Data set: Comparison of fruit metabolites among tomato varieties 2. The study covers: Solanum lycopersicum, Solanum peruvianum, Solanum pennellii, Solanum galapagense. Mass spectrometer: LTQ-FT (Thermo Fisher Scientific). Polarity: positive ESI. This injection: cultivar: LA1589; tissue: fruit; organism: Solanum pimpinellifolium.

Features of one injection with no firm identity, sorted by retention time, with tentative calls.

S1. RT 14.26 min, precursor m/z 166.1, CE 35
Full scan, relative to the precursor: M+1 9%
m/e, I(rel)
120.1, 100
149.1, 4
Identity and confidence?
Ion formula probably C9H12NO2+. A better scan would help confirm this.

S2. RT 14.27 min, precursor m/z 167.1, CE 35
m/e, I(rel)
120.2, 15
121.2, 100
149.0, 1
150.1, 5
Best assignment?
Ion formula probably C9H12NO2+. What was isolated is the M+1 isotope of that ion.

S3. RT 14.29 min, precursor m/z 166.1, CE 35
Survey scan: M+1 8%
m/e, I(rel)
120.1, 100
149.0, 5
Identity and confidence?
Ion formula probably C9H12NO2+.

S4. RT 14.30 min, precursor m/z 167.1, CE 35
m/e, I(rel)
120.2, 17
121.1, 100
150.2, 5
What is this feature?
Ion formula probably C9H12NO2+. What was isolated is the M+1 isotope of that ion.

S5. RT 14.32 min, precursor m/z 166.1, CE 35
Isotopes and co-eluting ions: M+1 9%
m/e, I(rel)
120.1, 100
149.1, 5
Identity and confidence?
Ion formula probably C9H12NO2+.

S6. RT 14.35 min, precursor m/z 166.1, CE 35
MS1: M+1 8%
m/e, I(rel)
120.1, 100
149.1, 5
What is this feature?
Composition C9H12NO2+; not identified further. A better scan would help confirm this.

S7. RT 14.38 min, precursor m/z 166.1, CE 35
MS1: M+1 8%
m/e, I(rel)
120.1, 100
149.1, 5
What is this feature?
Ion formula probably C9H12NO2+. A better scan would help confirm this.

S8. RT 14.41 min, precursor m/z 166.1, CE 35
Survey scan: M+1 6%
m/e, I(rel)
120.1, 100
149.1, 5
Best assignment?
Ion formula probably C9H12NO2+. A better scan would help confirm this.

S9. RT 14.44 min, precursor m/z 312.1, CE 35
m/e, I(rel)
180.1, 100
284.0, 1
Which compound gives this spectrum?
Ion formula probably C12H18N5O5+. A better scan would help confirm this.
Candidates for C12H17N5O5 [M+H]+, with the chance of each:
N2,N2-Dimethylguanosine, CN(C)c1nc2c(ncn2C2OC(CO)C(O)C2O)c(=O)[nH]1: 26%
OCCNc1ncnc2c1ncn2C1OC(CO)C(O)C1O: 4%
CCNc1nc2c(ncn2C2OC(CO)C(O)C2O)c(=O)[nH]1: 3%
other: 67%

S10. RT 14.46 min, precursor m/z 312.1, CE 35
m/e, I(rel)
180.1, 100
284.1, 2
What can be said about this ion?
Ion formula probably C12H18N5O5+. A better scan would help confirm this.

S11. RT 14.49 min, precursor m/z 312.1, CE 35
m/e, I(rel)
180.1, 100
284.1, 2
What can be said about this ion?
Ion formula probably C12H18N5O5+.
Candidates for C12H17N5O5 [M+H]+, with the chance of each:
N2,N2-Dimethylguanosine, CN(C)c1nc2c(ncn2C2OC(CO)C(O)C2O)c(=O)[nH]1: 30%
OCCNc1ncnc2c1ncn2C1OC(CO)C(O)C1O: 5%
CCNc1nc2c(ncn2C2OC(CO)C(O)C2O)c(=O)[nH]1: 3%
other: 62%

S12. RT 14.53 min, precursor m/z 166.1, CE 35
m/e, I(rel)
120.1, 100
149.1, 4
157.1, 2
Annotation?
Composition C9H12NO2+; not identified further. A better scan would help confirm this.

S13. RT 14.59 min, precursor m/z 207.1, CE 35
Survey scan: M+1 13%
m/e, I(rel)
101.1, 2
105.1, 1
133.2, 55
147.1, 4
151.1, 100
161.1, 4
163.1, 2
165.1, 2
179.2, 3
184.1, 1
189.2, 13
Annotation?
Ion formula probably C11H15N2O2+. This ion alone may not settle the call.

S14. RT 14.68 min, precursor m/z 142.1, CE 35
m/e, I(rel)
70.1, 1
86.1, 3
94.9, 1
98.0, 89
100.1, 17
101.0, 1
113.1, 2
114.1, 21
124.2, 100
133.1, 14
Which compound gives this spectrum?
Ion formula probably C6H12N3O+. A better scan would help confirm this.

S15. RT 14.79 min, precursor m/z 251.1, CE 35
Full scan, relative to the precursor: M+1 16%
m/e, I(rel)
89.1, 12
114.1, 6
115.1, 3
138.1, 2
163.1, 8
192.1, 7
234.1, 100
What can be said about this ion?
Ion formula probably C13H19N2O3+. A better scan would help confirm this.

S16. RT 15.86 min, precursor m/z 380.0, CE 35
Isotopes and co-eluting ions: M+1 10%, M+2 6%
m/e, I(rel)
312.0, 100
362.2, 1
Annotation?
Reads as inorganic or metal-containing ion. A better scan would help confirm this.

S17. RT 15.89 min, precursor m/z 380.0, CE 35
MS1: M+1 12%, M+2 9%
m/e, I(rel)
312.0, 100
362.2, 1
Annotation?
Reads as inorganic or metal-containing ion. A better scan would help confirm this.

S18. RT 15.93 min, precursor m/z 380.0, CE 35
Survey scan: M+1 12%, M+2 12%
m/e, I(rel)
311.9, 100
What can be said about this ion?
Reads as inorganic or metal-containing ion. A better scan would help confirm this.

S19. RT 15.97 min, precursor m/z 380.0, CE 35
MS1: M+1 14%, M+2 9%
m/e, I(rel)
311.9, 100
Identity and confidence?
Reads as inorganic or metal-containing ion. A better scan would help confirm this.

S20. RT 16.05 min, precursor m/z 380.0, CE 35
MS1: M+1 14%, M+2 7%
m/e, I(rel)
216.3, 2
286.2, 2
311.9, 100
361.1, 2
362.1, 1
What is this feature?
Reads as inorganic or metal-containing ion. A better scan would help confirm this.

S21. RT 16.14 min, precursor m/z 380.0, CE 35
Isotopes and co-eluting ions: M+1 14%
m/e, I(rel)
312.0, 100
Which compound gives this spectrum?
Reads as inorganic or metal-containing ion. A better scan would help confirm this.

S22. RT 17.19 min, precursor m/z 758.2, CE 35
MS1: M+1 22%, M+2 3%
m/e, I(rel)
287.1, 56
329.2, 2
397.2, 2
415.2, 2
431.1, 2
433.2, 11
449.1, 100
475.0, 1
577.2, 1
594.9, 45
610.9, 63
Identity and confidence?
Ion formula probably C33H41O20+. What was isolated is the M+1 isotope of that ion.
